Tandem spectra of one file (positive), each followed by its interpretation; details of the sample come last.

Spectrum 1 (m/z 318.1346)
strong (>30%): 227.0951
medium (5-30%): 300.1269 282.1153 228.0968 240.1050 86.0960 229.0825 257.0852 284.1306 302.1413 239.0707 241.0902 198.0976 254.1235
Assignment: Neutral losses: H2O to 300.1269, 2 H2O to 282.1153. Low-mass fragments fit 86.0960 C5H12N+. Formula candidates: C14H24NO5S+ (77% of fragment height). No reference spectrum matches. Elutes at 47 s.

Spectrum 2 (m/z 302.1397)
strong (>30%): 227.0948 284.1287 [C17H18NO3+ loss of H2O] 187.0759 [C12H11O2+]
medium (5-30%): 242.1180 [C15H16NO2+ loss of C2H4O2] 228.0992 229.0873 [C14H13O3+ loss of C3H7NO] 285.1325 197.0597 [C13H9O2+] 199.0766 [C13H11O2+] 188.0774 302.1385 [C17H20NO4+ (precursor)] 241.0865 [C15H13O3+ loss of C2H7NO]
weak (<5%): 159.0815 [C11H11O+] 175.0753 [C11H11O2+]
Assignment: Likely formula C17H19NO4 ([M+H]+, ion C17H20NO4+). Class: Phenanthrenes and derivatives. Elutes at 94 s.
Structure candidates for C17H19NO4 [M+H]+, most likely first: Noroxycodone, COc1ccc2c3c1OC1C(=O)CCC4(O)C(C2)NCCC314, p=30% | COc1ccc2c3c1OC1C(=O)CCC4(O)C(C)NC2CC314, p=9% | COc1ccc2c3c1OC1C(=O)CCC4C(NCCC314)C2O, p=9% | COc1ccc2c3c1OC1CCC(=O)C4(O)C(C2)NCCC314, p=8% | CN1CCC23c4c5ccc(O)c4CC1C2(O)CCC(=O)C3O5, p=5% | not listed, p=39%

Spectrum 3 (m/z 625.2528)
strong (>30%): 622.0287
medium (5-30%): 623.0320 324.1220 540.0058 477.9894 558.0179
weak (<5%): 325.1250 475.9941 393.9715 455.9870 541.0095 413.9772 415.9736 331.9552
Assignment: Best ion formula, uncertain: C36H37N2O8+. Much of the strong signal is not assigned to this ion. Elutes at 95 s.

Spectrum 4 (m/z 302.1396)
strong (>30%): 227.0948 284.1290 [C17H18NO3+ loss of H2O] 187.0758 [C12H11O2+]
medium (5-30%): 242.1180 [C15H16NO2+ loss of C2H4O2] 229.0876 [C14H13O3+ loss of C3H7NO] 228.0990 285.1324 199.0765 [C13H11O2+] 302.1392 [C17H20NO4+ (precursor)] 197.0609 [C13H9O2+] 188.0772 198.0920 [C13H12NO+]
weak (<5%): 241.0860 [C15H13O3+ loss of C2H7NO] 175.0767 [C11H11O2+]
Assignment: Likely formula C17H19NO4 ([M+H]+, ion C17H20NO4+). Elutes at 97 s.
Structure candidates for C17H19NO4 [M+H]+, most likely first: Noroxycodone, COc1ccc2c3c1OC1C(=O)CCC4(O)C(C2)NCCC314, p=30% | COc1ccc2c3c1OC1C(=O)CCC4(O)C(C)NC2CC314, p=9% | COc1ccc2c3c1OC1C(=O)CCC4C(NCCC314)C2O, p=9% | COc1ccc2c3c1OC1CCC(=O)C4(O)C(C2)NCCC314, p=8% | CN1CCC23c4c5ccc(O)c4CC1C2(O)CCC(=O)C3O5, p=5% | not listed, p=39%

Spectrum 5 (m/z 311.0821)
strong (>30%): 156.0774 [C6H10N3O2+ (piece *Nc1cc(OC)nc(OC)n1)] 156.0120 [C6H6NO2S+ (piece *S(=O)(=O)c1ccc(N)cc1)] 108.0449 [C6H6NO+]
medium (5-30%): 311.0821 [C12H15N4O4S+ (precursor)] 154.0608 [C6H8N3O2+ (piece *Nc1cc(OC)nc(OC)n1)] 245.1040 [C12H13N4O2+ loss of H2O2S] 218.0226 [C6H8N3O4S+ (piece *S(=O)(=O)Nc1cc(OC)nc(OC)n1)] 92.0500 [C6H6N+ (piece *c1ccc(N)cc1)] 173.0591 155.0686 157.0790 141.0541 [C7H9O3+] 230.0817
weak (<5%): 157.0493 [C7H9O4+]
Assignment: Likely Sulfadimethoxine, COc1cc(NS(=O)(=O)c2ccc(N)cc2)nc(OC)n1 (C12H14N4O4S, [M+H]+). Class: Benzene and substituted derivatives. Elutes at 230 s.
Structure candidates for C12H14N4O4S [M+H]+, most likely first: Sulfadimethoxine, COc1cc(NS(=O)(=O)c2ccc(N)cc2)nc(OC)n1, p=79% | sulphamoprine, COc1cc(OC)nc(NS(=O)(=O)c2ccc(N)cc2)n1, p=9% | Sulfadoxine, COc1ncnc(NS(=O)(=O)c2ccc(N)cc2)c1OC, p=5% | not listed, p=7%

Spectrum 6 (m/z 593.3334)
strong (>30%): 343.1665 [C19H23N2O4+] 344.1725
medium (5-30%): 591.3181 593.3330 [C33H45N4O6+ (precursor)] 345.1765 468.2496 [C26H34N3O5+] 469.2566 [C28H37O6+] 467.2413 [C28H35O6+] 466.2346 [C26H32N3O5+]
weak (<5%): 470.2643 [C26H36N3O5+] 346.1801
Assignment: Likely formula C33H44N4O6 ([M+H]+, ion C33H45N4O6+). Class: Tetrapyrroles and derivatives. Elutes at 248 s.
Structure candidates for C33H44N4O6 [M+H]+, most likely first: CCC1=C(C)C(=O)NC1CC1=NC(=Cc2[nH]c(CC3NC(=O)C(CC)C3C)c(C)c2CCC(=O)O)C(CCC(=O)O)=C1C (in silico), p=12% | CCC=C(C)C(Cc1[nH]c(C=C2N=C(CC3NC(=O)C(C)=C3CC)C(C)=C2CCC(=O)O)c(CCC(=O)O)c1C)NC=O, p=4% | not listed, p=84%

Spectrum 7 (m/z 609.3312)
strong (>30%): 180.1026 [C10H14NO2+]
medium (5-30%): 303.1716 [C17H23N2O3+] 181.1044 484.2476 182.0806 287.1398 [C16H19N2O3+] 304.1765 124.0752 [C7H10NO+]
weak (<5%): 164.0698 485.2471 [C30H33N2O4+] 361.1759 317.1555 136.0780 343.1628
Assignment: Likely formula C33H44N4O7 ([M+H]+, ion C33H45N4O7+). Elutes at 271 s.
Structure candidates for C33H44N4O7 [M+H]+, most likely first: CCC1=C(C)C(Cc2[nH]c(Cc3[nH]c(CC4NC(=O)C(C)=C4CCO)c(C)c3CCC(=O)O)c(CCC(=O)O)c2C)NC1=O, p=30% | CC=C1C(=O)NC(Cc2[nH]c(Cc3[nH]c(=CC4NC(=O)C(C)C4CC)c(=CO)c3CCC(=O)O)c(CCC(=O)O)c2C)C1C, p=4% | CCC1C(=O)NC(Cc2[nH]c(Cc3[nH]c(C=C4NC(=O)C(C)C4CC)c(C)c3CCC(=O)O)c(CCC(=O)O)c2C)C1=CO, p=4% | not listed, p=62%

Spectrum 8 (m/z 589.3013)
strong (>30%): 466.2343 [C26H32N3O5+] 465.2246 [C28H33O6+] 464.2181 [C26H30N3O5+] 589.3026 [C33H41N4O6+ (precursor)]
medium (5-30%): 467.2383 299.1398 [C17H19N2O3+] 348.2079 [C22H26N3O+] 406.2131 [C24H28N3O3+] 421.2363 392.1995 346.1905 [C22H24N3O+] 343.1655 [C19H23N2O4+] 405.2069 [C26H29O4+] 447.2190 [C28H31O5+]
Assignment: Likely formula C33H40N4O6 ([M+H]+, ion C33H41N4O6+). Class: Tetrapyrroles and derivatives. Elutes at 276 s.
Structure candidates for C33H40N4O6 [M+H]+, most likely first: CC=C1C(=CC2=NC(=Cc3[nH]c(CC4NC(=O)C(CC)=C4C)c(C)c3CCC(=O)O)C(CCC(=O)O)=C2C)NC(=O)C1C (in silico), p=13% | not listed, p=87%

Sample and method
Organism: Homo sapiens
MS platform: impact
Study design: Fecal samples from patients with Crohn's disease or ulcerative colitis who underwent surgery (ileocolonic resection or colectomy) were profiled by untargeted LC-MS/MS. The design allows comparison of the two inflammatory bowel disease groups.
Run details: material: feces; treatment: surgery (ileocolonic resection or colectomy); clinical group: Crohn's disease
Dataset: SEED Grants - IBD Fecal
